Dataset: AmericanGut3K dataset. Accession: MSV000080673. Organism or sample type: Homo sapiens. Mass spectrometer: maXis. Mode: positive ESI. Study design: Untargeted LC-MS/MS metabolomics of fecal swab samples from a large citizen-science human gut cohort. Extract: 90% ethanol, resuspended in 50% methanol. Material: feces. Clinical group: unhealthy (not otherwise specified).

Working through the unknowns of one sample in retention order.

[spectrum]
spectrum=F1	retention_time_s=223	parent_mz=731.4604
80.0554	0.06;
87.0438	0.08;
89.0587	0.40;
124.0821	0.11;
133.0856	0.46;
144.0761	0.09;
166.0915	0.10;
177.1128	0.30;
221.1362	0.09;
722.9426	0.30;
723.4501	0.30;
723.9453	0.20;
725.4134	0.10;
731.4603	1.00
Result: By mass alone: 144.0761 C5H10N3O2+, 89.0587 C4H9O2+, 87.0438 C4H7O2+. Possible markers: 89.0587 (polyethylene glycol unit).

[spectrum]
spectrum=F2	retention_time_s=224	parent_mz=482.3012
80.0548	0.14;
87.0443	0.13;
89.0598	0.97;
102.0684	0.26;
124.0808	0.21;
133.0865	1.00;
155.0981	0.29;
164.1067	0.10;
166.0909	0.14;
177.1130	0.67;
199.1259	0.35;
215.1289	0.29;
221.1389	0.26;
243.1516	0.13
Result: By mass alone: 89.0598 C4H9O2+, 87.0443 C4H7O2+. Possible markers: 89.0598 (polyethylene glycol unit).

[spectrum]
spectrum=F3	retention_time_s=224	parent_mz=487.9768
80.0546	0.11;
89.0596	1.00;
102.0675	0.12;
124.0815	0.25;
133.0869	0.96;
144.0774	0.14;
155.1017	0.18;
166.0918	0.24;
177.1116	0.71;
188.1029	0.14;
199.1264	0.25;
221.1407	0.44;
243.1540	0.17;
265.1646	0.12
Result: By mass alone: 89.0596 C4H9O2+. Possible markers: 89.0596 (polyethylene glycol unit).

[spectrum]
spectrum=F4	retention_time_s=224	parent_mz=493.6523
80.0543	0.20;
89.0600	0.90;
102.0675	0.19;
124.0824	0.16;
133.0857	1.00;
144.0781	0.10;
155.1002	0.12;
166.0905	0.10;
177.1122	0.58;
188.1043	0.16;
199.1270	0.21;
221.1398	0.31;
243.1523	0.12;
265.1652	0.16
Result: By mass alone: 89.0600 C4H9O2+. Possible markers: 89.0600 (polyethylene glycol unit).

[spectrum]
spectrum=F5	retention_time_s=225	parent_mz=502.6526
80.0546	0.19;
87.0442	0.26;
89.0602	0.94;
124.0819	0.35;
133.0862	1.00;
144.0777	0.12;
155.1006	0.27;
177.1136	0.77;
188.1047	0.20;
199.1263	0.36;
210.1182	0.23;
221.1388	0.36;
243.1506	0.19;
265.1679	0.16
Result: By mass alone: 89.0602 C4H9O2+, 87.0442 C4H7O2+. Possible markers: 89.0602 (polyethylene glycol unit).

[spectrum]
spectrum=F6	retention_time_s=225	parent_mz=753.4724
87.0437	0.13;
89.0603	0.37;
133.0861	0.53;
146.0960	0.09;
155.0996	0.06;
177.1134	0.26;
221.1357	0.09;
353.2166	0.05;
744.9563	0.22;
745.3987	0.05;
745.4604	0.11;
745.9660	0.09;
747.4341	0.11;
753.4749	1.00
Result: By mass alone: 146.0960 C10H12N+, 89.0603 C4H9O2+, 87.0437 C4H7O2+. Possible markers: 89.0603 (polyethylene glycol unit).

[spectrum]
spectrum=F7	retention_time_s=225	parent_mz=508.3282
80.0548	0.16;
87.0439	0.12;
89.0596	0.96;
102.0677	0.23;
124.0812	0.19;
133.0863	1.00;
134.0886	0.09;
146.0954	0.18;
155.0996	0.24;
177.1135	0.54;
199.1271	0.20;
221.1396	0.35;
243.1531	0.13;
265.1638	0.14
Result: Tentative composition C28H46NO7+. This scan alone may not settle the call. Estimated probability 0.76.
Peak assignments: 87.0439 = C4H7O2+; 146.0954 = C10H12N+; 265.1638 = C12H25O6+

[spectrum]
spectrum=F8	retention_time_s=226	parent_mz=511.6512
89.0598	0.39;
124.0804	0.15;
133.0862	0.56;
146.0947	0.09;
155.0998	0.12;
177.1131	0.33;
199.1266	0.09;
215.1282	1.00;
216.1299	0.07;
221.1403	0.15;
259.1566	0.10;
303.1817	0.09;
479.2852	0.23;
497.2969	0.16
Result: By mass alone: 89.0598 C4H9O2+. Possible markers: 89.0598 (polyethylene glycol unit).

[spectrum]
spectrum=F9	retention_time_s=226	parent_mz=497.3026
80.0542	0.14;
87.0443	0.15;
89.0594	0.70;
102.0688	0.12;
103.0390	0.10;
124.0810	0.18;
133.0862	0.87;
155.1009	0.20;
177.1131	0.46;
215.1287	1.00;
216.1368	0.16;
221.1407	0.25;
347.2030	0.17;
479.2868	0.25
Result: By mass alone: 103.0390 C4H7O3+, 89.0594 C4H9O2+, 87.0443 C4H7O2+. Possible markers: 89.0594 (polyethylene glycol unit).

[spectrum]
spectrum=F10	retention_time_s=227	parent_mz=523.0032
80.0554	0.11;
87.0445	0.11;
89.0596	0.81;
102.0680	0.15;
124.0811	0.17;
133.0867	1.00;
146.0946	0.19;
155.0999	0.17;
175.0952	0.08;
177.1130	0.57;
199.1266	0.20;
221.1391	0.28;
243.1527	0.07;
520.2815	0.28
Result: By mass alone: 89.0596 C4H9O2+, 87.0445 C4H7O2+. Possible markers: 89.0596 (polyethylene glycol unit).

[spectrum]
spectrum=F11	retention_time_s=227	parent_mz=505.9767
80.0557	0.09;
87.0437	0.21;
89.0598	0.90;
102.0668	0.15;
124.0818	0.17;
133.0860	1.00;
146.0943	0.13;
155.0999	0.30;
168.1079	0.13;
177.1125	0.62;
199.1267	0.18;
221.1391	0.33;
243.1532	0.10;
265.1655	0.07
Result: By mass alone: 89.0598 C4H9O2+, 87.0437 C4H7O2+. Possible markers: 89.0598 (polyethylene glycol unit).

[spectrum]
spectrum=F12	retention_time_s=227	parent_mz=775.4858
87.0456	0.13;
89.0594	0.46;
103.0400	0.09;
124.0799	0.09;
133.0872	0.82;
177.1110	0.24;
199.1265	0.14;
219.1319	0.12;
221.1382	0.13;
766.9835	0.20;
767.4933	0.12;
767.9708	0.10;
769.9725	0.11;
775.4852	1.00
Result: Tentative composition C40H71O14+.

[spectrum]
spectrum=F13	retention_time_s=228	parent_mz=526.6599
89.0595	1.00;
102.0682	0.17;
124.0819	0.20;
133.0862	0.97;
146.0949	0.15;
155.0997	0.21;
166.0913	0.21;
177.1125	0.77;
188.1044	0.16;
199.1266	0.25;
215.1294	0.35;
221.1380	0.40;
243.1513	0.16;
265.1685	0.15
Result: By mass alone: 89.0595 C4H9O2+. Possible markers: 89.0595 (polyethylene glycol unit).

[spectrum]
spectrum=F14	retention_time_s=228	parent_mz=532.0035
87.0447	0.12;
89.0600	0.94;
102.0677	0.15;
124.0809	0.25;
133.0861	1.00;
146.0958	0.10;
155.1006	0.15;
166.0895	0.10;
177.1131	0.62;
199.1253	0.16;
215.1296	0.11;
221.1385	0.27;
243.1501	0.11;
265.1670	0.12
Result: By mass alone: 146.0958 C10H12N+, 89.0600 C4H9O2+, 87.0447 C4H7O2+. Possible markers: 89.0600 (polyethylene glycol unit).

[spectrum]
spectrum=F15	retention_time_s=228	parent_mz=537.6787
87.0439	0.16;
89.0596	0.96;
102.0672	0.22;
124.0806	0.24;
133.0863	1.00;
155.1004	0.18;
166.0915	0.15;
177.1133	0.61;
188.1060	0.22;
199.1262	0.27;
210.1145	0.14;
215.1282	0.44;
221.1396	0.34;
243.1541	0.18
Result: By mass alone: 89.0596 C4H9O2+, 87.0439 C4H7O2+. Possible markers: 89.0596 (polyethylene glycol unit).

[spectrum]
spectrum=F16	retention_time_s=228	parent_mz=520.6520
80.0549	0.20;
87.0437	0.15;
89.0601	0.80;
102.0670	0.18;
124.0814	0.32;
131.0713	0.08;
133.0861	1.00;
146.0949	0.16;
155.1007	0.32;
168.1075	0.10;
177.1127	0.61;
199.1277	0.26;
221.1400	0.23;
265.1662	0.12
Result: By mass alone: 89.0601 C4H9O2+, 87.0437 C4H7O2+. Possible markers: 89.0601 (polyethylene glycol unit).

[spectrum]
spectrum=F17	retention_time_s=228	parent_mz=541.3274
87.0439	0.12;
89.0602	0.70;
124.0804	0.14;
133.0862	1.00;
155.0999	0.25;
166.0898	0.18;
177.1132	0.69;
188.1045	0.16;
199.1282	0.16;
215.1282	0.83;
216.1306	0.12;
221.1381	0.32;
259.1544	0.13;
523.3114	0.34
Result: By mass alone: 89.0602 C4H9O2+, 87.0439 C4H7O2+. Possible markers: 89.0602 (polyethylene glycol unit).

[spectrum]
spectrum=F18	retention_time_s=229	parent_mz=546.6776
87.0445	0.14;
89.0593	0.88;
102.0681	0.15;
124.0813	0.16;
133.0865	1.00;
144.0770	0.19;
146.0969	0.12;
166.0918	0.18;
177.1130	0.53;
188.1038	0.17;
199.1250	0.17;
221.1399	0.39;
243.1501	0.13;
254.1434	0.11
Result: By mass alone: 146.0969 C10H12N+, 89.0593 C4H9O2+, 87.0445 C4H7O2+. Possible markers: 89.0593 (polyethylene glycol unit).

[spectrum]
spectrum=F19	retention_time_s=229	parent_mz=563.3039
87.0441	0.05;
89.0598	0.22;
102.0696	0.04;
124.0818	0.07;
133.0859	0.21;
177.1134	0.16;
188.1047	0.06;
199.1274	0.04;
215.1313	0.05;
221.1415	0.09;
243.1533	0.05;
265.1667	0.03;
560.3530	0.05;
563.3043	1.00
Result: Tentative composition C27H47O12+. This scan alone may not settle the call.

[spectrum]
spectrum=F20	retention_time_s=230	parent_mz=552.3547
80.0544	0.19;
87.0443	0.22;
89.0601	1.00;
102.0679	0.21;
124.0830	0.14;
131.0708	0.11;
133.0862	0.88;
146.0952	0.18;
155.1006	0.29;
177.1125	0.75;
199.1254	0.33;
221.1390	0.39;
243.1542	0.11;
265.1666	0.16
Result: By mass alone: 131.0708 C6H11O3+, 89.0601 C4H9O2+, 87.0443 C4H7O2+. Possible markers: 89.0601 (polyethylene glycol unit).

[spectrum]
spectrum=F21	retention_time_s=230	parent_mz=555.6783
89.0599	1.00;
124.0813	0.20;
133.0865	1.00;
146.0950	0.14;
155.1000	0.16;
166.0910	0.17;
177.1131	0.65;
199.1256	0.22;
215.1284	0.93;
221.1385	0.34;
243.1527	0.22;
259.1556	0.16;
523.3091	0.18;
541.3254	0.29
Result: By mass alone: 89.0599 C4H9O2+. Possible markers: 89.0599 (polyethylene glycol unit).

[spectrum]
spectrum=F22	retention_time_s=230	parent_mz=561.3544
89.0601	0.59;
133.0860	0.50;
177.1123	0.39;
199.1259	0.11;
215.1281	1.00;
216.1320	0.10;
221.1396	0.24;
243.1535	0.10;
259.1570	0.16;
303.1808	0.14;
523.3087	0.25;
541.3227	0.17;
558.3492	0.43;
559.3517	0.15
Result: By mass alone: 89.0601 C4H9O2+. Possible markers: 89.0601 (polyethylene glycol unit).

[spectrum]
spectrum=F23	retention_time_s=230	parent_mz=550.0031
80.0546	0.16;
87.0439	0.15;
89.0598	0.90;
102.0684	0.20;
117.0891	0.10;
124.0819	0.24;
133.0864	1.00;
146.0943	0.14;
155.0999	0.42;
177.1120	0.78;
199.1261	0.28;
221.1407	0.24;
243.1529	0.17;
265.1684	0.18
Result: By mass alone: 89.0598 C4H9O2+, 87.0439 C4H7O2+. Possible markers: 89.0598 (polyethylene glycol unit).

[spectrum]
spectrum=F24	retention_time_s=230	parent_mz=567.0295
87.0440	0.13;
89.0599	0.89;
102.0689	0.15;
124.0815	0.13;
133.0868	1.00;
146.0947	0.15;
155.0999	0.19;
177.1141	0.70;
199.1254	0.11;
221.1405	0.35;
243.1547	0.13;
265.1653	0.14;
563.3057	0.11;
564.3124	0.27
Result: By mass alone: 89.0599 C4H9O2+, 87.0440 C4H7O2+. Possible markers: 89.0599 (polyethylene glycol unit).

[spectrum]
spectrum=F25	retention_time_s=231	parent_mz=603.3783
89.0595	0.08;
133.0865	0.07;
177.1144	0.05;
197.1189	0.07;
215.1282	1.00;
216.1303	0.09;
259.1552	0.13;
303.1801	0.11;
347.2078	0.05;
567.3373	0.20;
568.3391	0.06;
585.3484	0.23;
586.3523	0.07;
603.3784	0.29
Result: By mass alone: 89.0595 C4H9O2+.

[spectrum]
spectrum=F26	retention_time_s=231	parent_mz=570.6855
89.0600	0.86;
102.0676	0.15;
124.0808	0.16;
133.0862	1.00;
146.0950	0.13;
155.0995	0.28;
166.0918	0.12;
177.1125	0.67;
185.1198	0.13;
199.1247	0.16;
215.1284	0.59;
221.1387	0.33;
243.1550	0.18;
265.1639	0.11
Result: By mass alone: 89.0600 C4H9O2+. Possible markers: 89.0600 (polyethylene glycol unit).

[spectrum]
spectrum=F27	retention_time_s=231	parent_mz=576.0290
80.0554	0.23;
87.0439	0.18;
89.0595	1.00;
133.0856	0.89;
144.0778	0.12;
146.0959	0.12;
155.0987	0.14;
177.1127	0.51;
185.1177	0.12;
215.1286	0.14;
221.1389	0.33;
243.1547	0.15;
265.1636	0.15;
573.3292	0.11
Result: By mass alone: 146.0959 C10H12N+, 89.0595 C4H9O2+, 87.0439 C4H7O2+. Possible markers: 89.0595 (polyethylene glycol unit).

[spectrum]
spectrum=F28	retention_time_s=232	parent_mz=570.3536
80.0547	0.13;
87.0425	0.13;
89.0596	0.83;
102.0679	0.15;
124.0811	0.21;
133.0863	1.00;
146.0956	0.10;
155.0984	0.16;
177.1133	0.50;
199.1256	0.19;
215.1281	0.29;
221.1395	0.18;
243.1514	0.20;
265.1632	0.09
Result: By mass alone: 146.0956 C10H12N+, 89.0596 C4H9O2+. Possible markers: 89.0596 (polyethylene glycol unit).

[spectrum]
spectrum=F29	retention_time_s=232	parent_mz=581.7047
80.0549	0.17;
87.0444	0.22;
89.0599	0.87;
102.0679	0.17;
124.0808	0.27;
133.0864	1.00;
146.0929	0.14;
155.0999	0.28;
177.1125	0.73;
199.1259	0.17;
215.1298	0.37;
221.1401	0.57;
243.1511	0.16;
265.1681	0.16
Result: By mass alone: 89.0599 C4H9O2+, 87.0444 C4H7O2+. Possible markers: 89.0599 (polyethylene glycol unit).
